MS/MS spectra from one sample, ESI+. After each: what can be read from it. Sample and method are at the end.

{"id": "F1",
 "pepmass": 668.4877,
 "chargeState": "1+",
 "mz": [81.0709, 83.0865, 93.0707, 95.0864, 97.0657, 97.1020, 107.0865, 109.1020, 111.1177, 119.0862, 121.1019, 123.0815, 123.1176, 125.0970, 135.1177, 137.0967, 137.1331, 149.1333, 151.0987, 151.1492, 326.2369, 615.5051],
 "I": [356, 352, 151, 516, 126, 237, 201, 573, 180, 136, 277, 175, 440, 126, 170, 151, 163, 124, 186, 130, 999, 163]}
Ranked ion formulas (unconfirmed): C36H66N3O8+ 0.70. Assuming C36H66N3O8+: fragments: 123.1176 C9H15+, 109.1020 C8H13+, 95.0864 C7H11+, 81.0709 C6H9+. It comes off at 8.5 min.

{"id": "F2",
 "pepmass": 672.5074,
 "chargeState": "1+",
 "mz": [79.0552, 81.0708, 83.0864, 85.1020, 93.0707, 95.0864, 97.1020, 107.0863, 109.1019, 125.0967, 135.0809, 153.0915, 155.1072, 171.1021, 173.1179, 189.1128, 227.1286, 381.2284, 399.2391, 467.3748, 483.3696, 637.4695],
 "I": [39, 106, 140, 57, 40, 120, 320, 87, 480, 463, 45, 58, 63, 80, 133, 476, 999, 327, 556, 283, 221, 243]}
Fragments: 399.2391 C21H35O7+, 227.1286 C12H19O4+, 189.1128 C9H17O4+, 125.0967 C8H13O+, 109.1019 C8H13+, 97.1020 C7H13+. Ion formula probably C37H70NO9+. It comes off at 8.5 min.

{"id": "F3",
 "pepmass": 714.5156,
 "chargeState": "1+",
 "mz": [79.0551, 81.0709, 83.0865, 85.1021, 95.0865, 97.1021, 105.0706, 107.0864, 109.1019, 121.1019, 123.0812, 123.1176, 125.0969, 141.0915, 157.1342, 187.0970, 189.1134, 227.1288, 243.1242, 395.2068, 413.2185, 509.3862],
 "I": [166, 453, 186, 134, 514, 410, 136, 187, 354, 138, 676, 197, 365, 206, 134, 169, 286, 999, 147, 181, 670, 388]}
Ranked ion formulas (unconfirmed): C39H72NO10+ 0.27. By mass alone: 123.0812 C8H11O+, 95.0865 C7H11+, 81.0709 C6H9+. It comes off at 8.5 min.

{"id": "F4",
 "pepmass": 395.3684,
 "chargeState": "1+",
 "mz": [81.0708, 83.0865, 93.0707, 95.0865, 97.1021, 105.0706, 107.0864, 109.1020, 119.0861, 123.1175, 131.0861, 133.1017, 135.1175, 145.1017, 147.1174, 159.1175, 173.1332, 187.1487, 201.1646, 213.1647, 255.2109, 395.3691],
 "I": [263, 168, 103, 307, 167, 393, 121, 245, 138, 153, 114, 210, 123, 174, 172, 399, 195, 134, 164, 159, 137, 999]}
Peaks explained: 159.1175 C12H15+, 105.0706 C8H9+, 95.0865 C7H11+. Likely formula C29H50O2 ([M+H-2H2O]+, ion C29H47+). Likely class: Steroids and steroid derivatives. (p = 0.84). It comes off at 8.6 min.

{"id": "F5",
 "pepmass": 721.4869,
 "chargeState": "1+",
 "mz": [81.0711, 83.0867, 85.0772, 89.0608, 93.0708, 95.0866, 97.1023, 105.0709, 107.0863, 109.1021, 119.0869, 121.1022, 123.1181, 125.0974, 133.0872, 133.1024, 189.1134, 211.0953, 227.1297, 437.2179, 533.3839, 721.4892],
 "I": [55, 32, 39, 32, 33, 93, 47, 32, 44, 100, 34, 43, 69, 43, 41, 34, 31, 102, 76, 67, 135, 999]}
Ion formula probably C39H70NaO10+. It comes off at 8.6 min.

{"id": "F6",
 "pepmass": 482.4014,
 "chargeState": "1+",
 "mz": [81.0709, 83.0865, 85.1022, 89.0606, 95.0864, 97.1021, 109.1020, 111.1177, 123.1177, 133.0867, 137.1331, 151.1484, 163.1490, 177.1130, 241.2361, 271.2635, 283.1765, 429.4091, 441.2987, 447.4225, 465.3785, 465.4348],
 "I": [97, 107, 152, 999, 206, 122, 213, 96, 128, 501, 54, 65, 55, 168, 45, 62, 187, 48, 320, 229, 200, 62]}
By mass alone: 133.0867 C6H13O3+, 109.1020 C8H13+, 89.0606 C4H9O2+. Commonly read as 133.0867 (polyethylene glycol unit), 89.0606 (polyethylene glycol unit), though other structures fit. It comes off at 8.6 min.

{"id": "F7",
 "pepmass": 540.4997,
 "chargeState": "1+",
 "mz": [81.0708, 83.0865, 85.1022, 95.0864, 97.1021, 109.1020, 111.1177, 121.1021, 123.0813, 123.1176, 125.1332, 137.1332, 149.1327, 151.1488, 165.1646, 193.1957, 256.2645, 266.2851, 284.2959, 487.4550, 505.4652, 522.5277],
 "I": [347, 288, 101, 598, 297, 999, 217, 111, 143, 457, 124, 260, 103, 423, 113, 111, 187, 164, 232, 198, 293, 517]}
Ion formula probably C33H66NO4+. This spectrum alone may not be enough to confirm it. (p = 0.64). It comes off at 8.6 min.

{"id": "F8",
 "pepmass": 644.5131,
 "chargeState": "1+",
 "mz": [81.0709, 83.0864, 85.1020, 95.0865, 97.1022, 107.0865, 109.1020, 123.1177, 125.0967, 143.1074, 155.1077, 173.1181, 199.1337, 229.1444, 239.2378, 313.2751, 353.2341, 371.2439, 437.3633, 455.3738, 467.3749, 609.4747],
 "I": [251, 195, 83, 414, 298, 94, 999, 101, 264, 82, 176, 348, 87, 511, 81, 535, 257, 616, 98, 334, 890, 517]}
Ion formula probably C36H70NO8+. It comes off at 8.6 min.

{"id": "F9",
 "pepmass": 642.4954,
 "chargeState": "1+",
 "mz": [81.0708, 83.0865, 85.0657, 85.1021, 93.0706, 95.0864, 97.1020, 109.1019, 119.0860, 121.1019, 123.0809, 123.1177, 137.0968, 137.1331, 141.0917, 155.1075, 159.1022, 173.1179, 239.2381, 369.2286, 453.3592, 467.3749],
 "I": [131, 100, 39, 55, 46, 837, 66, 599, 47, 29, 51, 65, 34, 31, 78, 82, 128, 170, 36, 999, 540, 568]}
Peaks explained: 369.2286 C20H33O6+, 109.1019 C8H13+, 95.0864 C7H11+. Likely formula C36H64O8 ([M+NH4]+, ion C36H68NO8+). Likely class: Glycerolipids. (p = 0.80). It comes off at 8.7 min.

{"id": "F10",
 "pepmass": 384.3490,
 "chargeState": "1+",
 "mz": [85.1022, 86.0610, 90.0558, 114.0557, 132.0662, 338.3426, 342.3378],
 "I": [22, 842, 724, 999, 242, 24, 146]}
[M+H]+ of C23H45NO3; probably octadecyl (2S)-2-acetamidopropanoate, CCCCCCCCCCCCCCCCCCOC(=O)C(C)NC(C)=O or a near isomer. Likely class: Carboxylic acids and derivatives. (p = 0.71). It comes off at 8.7 min.
Candidates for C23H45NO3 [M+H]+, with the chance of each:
octadecyl (2S)-2-acetamidopropanoate, CCCCCCCCCCCCCCCCCCOC(=O)C(C)NC(C)=O: 0.71
something else: 0.29

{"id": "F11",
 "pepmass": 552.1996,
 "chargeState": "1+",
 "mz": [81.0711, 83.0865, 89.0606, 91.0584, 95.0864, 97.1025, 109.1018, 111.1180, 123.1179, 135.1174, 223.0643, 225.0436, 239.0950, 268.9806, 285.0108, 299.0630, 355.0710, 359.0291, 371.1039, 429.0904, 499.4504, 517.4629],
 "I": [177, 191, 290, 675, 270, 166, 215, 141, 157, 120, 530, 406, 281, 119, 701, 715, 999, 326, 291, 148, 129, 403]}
Reads as siloxane background ion. (p = 0.95). It comes off at 8.7 min.

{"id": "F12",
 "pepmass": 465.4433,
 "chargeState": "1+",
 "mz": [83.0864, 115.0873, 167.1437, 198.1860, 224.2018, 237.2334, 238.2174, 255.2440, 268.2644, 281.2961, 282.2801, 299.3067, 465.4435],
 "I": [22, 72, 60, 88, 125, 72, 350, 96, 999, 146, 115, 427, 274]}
Ion formula probably C29H57N2O2+. (p = 0.64). It comes off at 8.7 min.

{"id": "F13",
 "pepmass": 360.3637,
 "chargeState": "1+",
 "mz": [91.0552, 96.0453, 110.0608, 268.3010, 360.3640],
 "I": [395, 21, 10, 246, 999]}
Tentatively Cetalkonium, CCCCCCCCCCCCCCCC[N+](C)(C)Cc1ccccc1 or a related isomer (C25H46N, [M]+). Likely class: Benzene and substituted derivatives. (p = 0.65). It comes off at 8.7 min.
Candidates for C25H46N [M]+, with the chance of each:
Cetalkonium, CCCCCCCCCCCCCCCC[N+](C)(C)Cc1ccccc1: 0.65
benzyl(trihexyl)azanium, CCCCCC[N+](CCCCCC)(CCCCCC)Cc1ccccc1: 0.04
benzyl-ethyl-methyl-pentadecylazanium, CCCCCCCCCCCCCCC[N+](C)(CC)Cc1ccccc1: 0.04
something else: 0.27

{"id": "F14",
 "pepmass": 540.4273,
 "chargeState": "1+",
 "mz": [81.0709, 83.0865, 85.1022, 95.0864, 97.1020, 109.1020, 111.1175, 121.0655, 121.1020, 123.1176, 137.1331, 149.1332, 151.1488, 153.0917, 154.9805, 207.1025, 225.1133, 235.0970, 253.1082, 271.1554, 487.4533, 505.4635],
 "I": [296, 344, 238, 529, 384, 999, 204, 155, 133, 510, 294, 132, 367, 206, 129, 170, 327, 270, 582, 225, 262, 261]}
Ion formula probably C31H58NO6+. It comes off at 8.8 min.

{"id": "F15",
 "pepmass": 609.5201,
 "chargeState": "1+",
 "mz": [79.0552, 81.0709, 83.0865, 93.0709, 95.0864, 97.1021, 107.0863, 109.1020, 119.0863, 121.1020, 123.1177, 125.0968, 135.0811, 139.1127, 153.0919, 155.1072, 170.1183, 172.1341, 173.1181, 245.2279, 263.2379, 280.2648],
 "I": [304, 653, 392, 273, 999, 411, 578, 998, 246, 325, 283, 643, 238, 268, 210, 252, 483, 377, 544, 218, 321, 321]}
Ranked ion formulas (unconfirmed): C36H69N2O5+ 0.21. By mass alone: 109.1020 C8H13+, 95.0864 C7H11+, 81.0709 C6H9+. It comes off at 8.8 min.

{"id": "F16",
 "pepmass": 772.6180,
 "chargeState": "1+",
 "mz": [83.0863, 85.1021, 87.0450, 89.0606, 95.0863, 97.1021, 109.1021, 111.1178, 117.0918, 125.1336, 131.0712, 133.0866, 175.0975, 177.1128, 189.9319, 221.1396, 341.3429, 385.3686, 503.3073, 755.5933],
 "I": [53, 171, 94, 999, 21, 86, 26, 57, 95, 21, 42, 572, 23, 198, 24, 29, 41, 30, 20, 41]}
[M+NH4]+ of C40H82O12; probably CCCCCCCCCCCCCCCCCCOCCOCCOCCOCCOCCOCCOCCOCCOCCOCCOCCO or a near isomer. Likely class: Organooxygen compounds. (p = 0.70). It comes off at 8.8 min.
Candidates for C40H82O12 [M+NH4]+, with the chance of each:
CCCCCCCCCCCCCCCCCCOCCOCCOCCOCCOCCOCCOCCOCCOCCOCCOCCO: 0.70
something else: 0.30

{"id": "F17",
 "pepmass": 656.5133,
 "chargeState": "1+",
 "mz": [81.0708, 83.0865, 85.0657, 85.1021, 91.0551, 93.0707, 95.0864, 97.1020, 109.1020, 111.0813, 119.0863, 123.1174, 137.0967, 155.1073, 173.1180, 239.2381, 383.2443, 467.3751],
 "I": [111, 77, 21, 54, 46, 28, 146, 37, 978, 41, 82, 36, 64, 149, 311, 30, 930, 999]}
Ion formula probably C37H70NO8+. It comes off at 8.8 min.

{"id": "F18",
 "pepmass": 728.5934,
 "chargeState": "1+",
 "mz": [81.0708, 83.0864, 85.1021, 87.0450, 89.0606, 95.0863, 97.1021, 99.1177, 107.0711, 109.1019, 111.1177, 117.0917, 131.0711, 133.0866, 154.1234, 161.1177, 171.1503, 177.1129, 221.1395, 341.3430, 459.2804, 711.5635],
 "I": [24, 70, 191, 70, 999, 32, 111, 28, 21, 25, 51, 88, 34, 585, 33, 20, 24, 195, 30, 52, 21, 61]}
Tentatively CCCCCCCCCCCCCCCCCCOCCOCCOCCOCCOCCOCCOCCOCCOCCOCCO or a related isomer (C38H78O11, [M+NH4]+). Likely class: Organooxygen compounds. (p = 0.53). It comes off at 8.8 min.
Candidates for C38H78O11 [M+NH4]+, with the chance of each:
CCCCCCCCCCCCCCCCCCOCCOCCOCCOCCOCCOCCOCCOCCOCCOCCO: 0.53
something else: 0.47

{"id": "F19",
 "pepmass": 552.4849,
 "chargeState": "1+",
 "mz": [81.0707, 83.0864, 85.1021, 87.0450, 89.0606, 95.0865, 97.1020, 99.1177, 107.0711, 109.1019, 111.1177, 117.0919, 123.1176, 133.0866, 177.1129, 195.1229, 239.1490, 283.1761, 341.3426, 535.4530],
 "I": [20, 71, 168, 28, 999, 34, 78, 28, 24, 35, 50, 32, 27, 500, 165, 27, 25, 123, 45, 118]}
Tentatively CCCCCCCCCCCCCCCCCCOCCOCCOCCOCCOCCOCCO or a related isomer (C30H62O7, [M+NH4]+). Likely class: Organooxygen compounds. (p = 0.64). It comes off at 8.9 min.
Candidates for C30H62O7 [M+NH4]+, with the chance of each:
CCCCCCCCCCCCCCCCCCOCCOCCOCCOCCOCCOCCO: 0.64
something else: 0.36

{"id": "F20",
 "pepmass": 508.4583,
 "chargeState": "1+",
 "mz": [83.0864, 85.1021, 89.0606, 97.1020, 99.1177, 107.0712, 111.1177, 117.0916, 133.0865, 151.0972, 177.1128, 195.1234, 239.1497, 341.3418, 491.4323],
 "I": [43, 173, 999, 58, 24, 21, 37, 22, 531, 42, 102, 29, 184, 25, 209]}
Tentatively 2-[2-[2-[2-(2-octadecoxyethoxy)ethoxy]ethoxy]ethoxy]ethanol, CCCCCCCCCCCCCCCCCCOCCOCCOCCOCCOCCO or a related isomer (C28H58O6, [M+NH4]+). Likely class: Organooxygen compounds. (p = 0.60). It comes off at 8.9 min.
Candidates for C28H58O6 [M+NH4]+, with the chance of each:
2-[2-[2-[2-(2-octadecoxyethoxy)ethoxy]ethoxy]ethoxy]ethanol, CCCCCCCCCCCCCCCCCCOCCOCCOCCOCCOCCO: 0.60
something else: 0.40

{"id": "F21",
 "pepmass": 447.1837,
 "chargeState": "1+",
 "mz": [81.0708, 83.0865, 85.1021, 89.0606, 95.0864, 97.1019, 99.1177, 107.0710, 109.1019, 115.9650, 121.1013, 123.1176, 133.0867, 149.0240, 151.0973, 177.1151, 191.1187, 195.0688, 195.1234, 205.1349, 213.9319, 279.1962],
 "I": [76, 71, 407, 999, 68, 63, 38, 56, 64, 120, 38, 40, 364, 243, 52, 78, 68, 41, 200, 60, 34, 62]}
Ranked ion formulas (unconfirmed): C15H31N2O13+ 0.65. Assuming C15H31N2O13+: main product ions: 149.0240 C8H5O3+, 133.0867 C6H13O3+, 89.0606 C4H9O2+, 85.1021 C6H13+. It comes off at 8.9 min.

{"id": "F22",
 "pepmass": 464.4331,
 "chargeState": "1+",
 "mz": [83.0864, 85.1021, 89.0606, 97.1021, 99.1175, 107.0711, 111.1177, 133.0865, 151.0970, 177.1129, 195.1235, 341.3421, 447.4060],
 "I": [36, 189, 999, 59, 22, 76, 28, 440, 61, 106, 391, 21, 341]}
Tentatively 2-[2-[2-(2-octadecoxyethoxy)ethoxy]ethoxy]ethanol, CCCCCCCCCCCCCCCCCCOCCOCCOCCOCCO or a related isomer (C26H54O5, [M+NH4]+). Likely class: Organooxygen compounds. (p = 0.69). It comes off at 8.9 min.
Candidates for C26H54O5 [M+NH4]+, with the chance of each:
2-[2-[2-(2-octadecoxyethoxy)ethoxy]ethoxy]ethanol, CCCCCCCCCCCCCCCCCCOCCOCCOCCOCCO: 0.69
something else: 0.31

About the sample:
The study covers: Epicoccum, Bacillus
Mass spectrometer: Q Exactive
Preparation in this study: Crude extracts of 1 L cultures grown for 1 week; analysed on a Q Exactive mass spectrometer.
This injection: material: crude extract of culture; time: 1 week
Title: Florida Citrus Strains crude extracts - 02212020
